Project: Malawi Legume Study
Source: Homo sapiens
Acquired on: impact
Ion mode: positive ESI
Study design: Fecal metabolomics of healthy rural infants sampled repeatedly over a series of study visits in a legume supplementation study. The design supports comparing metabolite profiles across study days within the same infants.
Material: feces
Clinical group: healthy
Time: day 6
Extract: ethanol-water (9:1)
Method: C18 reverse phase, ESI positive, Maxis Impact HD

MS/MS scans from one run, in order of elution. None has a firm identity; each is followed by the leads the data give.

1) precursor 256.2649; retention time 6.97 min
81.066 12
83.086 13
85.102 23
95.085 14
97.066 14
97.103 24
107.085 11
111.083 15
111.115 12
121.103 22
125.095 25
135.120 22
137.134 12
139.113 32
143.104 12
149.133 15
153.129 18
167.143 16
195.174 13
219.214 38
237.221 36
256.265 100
Best ion formula, uncertain: C16H34NO+. A better scan would help confirm this.

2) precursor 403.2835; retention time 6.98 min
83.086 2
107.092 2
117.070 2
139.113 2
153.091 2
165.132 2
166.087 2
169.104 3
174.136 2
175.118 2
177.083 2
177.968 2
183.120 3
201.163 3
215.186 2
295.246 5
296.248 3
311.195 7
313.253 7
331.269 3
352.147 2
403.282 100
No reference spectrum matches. No confident formula. Small ions: 83.086 C6H11+.

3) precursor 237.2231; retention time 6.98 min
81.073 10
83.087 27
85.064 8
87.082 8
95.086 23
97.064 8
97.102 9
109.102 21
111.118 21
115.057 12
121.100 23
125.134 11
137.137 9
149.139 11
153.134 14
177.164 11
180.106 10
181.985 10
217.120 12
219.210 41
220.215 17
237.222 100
The ion is C16H29O+.

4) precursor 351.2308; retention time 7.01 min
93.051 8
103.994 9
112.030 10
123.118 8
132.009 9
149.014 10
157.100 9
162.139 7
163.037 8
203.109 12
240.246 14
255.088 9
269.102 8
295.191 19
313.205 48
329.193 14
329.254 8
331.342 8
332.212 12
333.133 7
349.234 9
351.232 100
The ion is C22H32NaO2+. This ion alone may not settle the call.

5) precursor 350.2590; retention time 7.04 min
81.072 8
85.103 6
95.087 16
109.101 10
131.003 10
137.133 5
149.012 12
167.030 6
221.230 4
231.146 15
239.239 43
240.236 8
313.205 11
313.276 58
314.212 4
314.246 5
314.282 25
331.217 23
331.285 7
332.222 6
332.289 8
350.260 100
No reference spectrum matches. No confident formula. Small ions: 137.133 C10H17+, 95.087 C7H11+, 85.103 C6H13+.

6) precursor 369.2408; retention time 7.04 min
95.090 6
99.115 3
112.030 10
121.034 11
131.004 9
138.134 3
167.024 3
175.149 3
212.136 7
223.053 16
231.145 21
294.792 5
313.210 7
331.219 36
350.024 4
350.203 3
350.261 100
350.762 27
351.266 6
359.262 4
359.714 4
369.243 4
Best ion formula, uncertain: C19H38KO4+. This ion alone may not settle the call. Much of the strong signal is not assigned to this ion.

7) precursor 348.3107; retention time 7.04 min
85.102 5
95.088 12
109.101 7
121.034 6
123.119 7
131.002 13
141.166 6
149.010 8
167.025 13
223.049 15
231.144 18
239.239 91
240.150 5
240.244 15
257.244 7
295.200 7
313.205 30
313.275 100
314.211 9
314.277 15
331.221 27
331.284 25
A weak lead: MG 16:0, C19H38O4, [M+NH4]+. A better scan would help confirm this. (p = 0.52).
Fragment ions: 331.284 C19H39O4+ (loss of NH3); 313.275 C19H37O3+ (loss of H2O + NH3); 239.239 C16H31O+ (loss of C3H11NO3); 141.166 C10H21+; 109.101 C8H13+; 85.102 C6H13+

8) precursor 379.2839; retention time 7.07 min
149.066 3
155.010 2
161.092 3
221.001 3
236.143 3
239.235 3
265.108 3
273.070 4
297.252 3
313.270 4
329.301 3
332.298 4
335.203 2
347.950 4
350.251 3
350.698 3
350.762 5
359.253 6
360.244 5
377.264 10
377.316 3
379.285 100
Best ion formula, uncertain: C23H39O4+. A better scan would help confirm this.

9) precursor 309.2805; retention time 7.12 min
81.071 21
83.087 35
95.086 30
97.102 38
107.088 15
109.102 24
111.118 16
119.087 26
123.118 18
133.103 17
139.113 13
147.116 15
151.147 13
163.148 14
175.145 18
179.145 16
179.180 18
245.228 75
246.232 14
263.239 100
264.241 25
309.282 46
A weak lead: FA 18:2 ethyl ester, C20H36O2, [M+H]+. (p = 0.51).
Fragment ions: 309.282 C20H37O2+ (precursor); 263.239 C18H31O+ (loss of C2H6O); 245.228 C18H29+ (loss of C2H8O2); 179.180 C13H23+ (loss of C7H14O2); 179.145 C12H19O+ (loss of C8H18O); 163.148 C12H19+ (loss of C8H18O2); 147.116 C11H15+ (loss of C9H22O2); 139.113 C9H15O+ (loss of C11H22O); 133.103 C10H13+ (loss of C10H24O2); 123.118 C9H15+ (loss of C11H22O2); 119.087 C9H11+ (loss of C11H26O2); 111.118 C8H15+ (loss of C12H22O2); 109.102 C8H13+; 97.102 C7H13+; 95.086 C7H11+; 83.087 C6H11+; 81.071 C6H9+

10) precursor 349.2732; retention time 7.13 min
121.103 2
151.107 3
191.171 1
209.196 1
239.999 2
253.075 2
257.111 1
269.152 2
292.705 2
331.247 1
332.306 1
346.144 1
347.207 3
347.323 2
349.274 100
Best ion formula, uncertain: C22H37O3+. A better scan would help confirm this.

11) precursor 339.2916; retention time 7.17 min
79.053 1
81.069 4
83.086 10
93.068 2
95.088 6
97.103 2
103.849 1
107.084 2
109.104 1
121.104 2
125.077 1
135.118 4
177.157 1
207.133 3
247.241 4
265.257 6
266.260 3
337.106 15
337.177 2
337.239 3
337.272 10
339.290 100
The ion is C21H39O3+. A better scan would help confirm this.

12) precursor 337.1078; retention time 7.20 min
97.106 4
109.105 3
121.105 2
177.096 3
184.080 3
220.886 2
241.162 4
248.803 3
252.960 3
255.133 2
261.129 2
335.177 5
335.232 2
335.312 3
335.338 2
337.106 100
Best ion formula, uncertain: C18H18NaO5+. A better scan would help confirm this.

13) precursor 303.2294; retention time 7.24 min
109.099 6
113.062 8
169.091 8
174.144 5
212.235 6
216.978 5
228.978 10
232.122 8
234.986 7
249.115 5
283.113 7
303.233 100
Best ion formula, uncertain: C18H32NaO2+. A better scan would help confirm this.

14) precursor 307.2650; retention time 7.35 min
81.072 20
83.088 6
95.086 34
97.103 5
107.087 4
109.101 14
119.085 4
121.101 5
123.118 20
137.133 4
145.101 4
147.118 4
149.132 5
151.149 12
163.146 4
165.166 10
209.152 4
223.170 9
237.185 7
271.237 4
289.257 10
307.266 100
C20H35O2+; most likely C20H34O2 as [M+H]+. No structure assigned. (p = 0.79).
Fragment ions: 307.266 C20H35O2+ (precursor); 237.185 C15H25O2+ (loss of C5H10); 223.170 C14H23O2+ (loss of C6H12); 165.166 C12H21+ (loss of C8H14O2); 151.149 C11H19+ (loss of C9H16O2); 147.118 C11H15+ (loss of C9H20O2); 145.101 C11H13+ (loss of C9H22O2); 137.133 C10H17+ (loss of C10H18O2); 123.118 C9H15+ (loss of C11H20O2); 121.101 C9H13+ (loss of C11H22O2); 119.085 C9H11+ (loss of C11H24O2); 109.101 C8H13+ (loss of C12H22O2); 107.087 C8H11+; 97.103 C7H13+; 95.086 C7H11+; 81.072 C6H9+

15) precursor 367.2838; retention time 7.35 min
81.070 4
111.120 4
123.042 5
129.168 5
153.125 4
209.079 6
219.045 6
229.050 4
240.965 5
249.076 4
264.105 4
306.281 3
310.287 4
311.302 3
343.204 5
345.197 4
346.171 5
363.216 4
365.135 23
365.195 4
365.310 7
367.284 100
Best ion formula, uncertain: C20H40NaO4+. This ion alone may not settle the call.

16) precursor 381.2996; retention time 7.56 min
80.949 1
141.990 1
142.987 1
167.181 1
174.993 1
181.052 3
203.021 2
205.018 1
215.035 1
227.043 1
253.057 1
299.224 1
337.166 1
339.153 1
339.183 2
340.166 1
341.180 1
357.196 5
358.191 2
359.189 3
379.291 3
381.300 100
Best ion formula, uncertain: C23H41O4+. A better scan would help confirm this.

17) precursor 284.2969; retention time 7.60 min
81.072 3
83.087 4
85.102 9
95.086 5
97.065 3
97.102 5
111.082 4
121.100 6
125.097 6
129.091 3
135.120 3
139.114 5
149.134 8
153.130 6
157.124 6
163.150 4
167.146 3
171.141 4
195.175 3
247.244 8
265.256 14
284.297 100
C18H38NO+; most likely C18H37NO as [M+H]+. No structure assigned.

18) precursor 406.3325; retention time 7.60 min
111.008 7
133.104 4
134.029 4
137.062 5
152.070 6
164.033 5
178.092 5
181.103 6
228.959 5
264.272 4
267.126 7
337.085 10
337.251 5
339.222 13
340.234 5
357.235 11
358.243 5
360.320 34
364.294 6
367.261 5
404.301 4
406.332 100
The ion is C25H44NO3+. A better scan would help confirm this.

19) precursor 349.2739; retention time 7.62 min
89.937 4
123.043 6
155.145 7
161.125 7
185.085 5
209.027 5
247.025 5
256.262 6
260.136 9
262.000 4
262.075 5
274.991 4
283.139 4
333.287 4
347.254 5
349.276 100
Best ion formula, uncertain: C22H37O3+. A better scan would help confirm this.

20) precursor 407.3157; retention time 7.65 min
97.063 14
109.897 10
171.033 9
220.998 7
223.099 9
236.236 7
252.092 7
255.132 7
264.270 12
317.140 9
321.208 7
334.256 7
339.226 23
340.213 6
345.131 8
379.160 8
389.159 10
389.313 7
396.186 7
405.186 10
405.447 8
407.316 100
Best ion formula, uncertain: C23H44NaO4+. This ion alone may not settle the call.

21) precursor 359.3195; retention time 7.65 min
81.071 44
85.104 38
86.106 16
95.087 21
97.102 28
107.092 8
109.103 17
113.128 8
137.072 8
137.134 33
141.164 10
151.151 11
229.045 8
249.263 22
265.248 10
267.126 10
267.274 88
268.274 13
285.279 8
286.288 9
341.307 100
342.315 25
C21H43O4+; most likely C21H42O4 as [M+H]+. No structure assigned. (p = 0.76).
Fragment ions: 341.307 C21H41O3+ (loss of H2O); 285.279 C18H37O2+ (loss of C3H6O2); 141.164 C10H21+; 137.134 C10H17+; 97.102 C7H13+; 95.087 C7H11+; 81.071 C6H9+

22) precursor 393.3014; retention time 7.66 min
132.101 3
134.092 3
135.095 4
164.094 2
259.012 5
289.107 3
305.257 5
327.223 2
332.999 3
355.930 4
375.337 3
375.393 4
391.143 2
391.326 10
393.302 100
Best ion formula, uncertain: C24H41O4+. A better scan would help confirm this.
